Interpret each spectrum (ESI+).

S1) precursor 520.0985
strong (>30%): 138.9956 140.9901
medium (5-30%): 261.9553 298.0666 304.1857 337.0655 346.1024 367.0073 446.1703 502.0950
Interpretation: Best ion formula, uncertain: C24H23ClNO10+. tR 3.9 min.

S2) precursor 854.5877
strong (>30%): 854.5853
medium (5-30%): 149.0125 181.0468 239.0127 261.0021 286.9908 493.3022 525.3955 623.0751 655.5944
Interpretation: Best ion formula, uncertain: C45H86NNaO10P+. Another ion of the same compound would help confirm this. tR 6.0 min.

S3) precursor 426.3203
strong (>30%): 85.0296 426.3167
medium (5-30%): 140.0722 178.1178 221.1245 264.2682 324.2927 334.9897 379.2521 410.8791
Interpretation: Best ion formula, uncertain: C24H44NO5+. tR 6.6 min.

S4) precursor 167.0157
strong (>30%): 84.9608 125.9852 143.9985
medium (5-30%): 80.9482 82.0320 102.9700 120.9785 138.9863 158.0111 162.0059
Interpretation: Probably not a sample metabolite as such: manganese adduct ion, MnC6H10NO+. tR 2.9 min.

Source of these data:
Organism: Homo sapiens
MS platform: impact
Sample metadata: time: day 12; extract: ethanol-water (9:1); method: C18 reverse phase, ESI positive, Maxis Impact HD; material: feces; clinical group: healthy
Study: Malawi Legume Study
Accession: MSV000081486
